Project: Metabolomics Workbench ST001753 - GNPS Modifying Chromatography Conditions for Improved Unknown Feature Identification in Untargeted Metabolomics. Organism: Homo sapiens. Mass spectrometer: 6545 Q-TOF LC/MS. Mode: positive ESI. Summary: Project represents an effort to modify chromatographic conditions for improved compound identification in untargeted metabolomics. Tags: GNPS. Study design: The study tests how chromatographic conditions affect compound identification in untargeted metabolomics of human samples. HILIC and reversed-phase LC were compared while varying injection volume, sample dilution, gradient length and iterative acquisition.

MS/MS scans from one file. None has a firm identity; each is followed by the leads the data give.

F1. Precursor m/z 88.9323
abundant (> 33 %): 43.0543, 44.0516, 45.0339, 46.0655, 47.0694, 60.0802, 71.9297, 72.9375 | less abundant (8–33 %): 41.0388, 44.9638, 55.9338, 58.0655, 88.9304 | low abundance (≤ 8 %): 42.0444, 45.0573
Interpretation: Reads as iron adduct ion (FeHO2+). Confidence 0.97.

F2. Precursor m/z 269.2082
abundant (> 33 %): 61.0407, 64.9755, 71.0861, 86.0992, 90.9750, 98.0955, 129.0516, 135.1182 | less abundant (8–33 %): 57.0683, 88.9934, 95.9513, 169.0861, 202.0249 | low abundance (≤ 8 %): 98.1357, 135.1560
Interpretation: Fragments with one fitting formula: 71.0861 C5H11+.

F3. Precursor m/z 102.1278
abundant (> 33 %): 46.0654 [C2H8N+ (loss of C4H8)], 58.0649 [C3H8N+ (loss of C3H8)], 74.0966 [C4H12N+ (loss of C2H4)], 102.1269 [C6H16N+ (precursor)] | less abundant (8–33 %): 41.0384 [C3H5+ (loss of C3H11N)], 44.0499 [C2H6N+ (loss of C4H10)], 57.0704 [C4H9+ (loss of C2H7N)], 72.0806 [C4H10N+ (loss of C2H6)] | low abundance (≤ 8 %): 46.0294, 60.9495, 73.9303, 74.0601, 74.9338, 83.9278, 87.0665
Interpretation: [M+H]+ of C6H15N, probably Triethylamine, CCN(CC)CC. Confidence 0.80.
Possible structures for C6H15N [M+H]+ (probability): Triethylamine, CCN(CC)CC (0.80); not listed (0.20)

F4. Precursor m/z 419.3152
abundant (> 33 %): 57.0704, 71.0858, 85.1006, 149.0227 | less abundant (8–33 %): 186.0487 | low abundance (≤ 8 %): 51.9380, 64.9770, 108.0459, 139.1279, 149.0662, 240.0752, 281.7921, 324.8478, 339.8346, 368.8059, 369.8035, 369.8460, 387.8542, 399.0351
Interpretation: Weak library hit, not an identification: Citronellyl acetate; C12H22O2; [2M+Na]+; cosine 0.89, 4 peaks. Formula candidates: C26H43O4+ (52% of fragment height). Top candidate: [M+H]+ of C26H42O4. Under C26H43O4+: assigned ions: 149.0227 C8H5O3+, 85.1006 C6H13+, 71.0858 C5H11+, 57.0704 C4H9+.

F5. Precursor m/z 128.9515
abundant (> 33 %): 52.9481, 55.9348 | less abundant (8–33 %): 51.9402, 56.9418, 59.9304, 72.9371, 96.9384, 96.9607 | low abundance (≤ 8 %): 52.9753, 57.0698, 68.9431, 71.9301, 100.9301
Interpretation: Likely inorganic or metal-containing ion. Confidence 0.80.

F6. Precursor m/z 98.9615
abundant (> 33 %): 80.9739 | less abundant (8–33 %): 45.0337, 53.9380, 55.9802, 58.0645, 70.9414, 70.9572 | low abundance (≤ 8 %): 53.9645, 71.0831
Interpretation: Likely inorganic or metal-containing ion. Confidence 0.80.

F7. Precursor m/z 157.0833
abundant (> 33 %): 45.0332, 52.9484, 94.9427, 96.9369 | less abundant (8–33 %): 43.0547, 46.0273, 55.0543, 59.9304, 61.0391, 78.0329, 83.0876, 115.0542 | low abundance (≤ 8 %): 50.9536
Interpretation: Fragments with one fitting formula: 78.0329 C5H4N+, 45.0332 C2H5O+, 43.0547 C3H7+.

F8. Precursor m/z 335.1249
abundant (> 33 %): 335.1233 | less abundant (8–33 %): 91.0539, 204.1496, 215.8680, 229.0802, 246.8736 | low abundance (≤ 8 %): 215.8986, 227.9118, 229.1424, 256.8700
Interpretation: Best ion formula, uncertain: C19H20NaO4+.
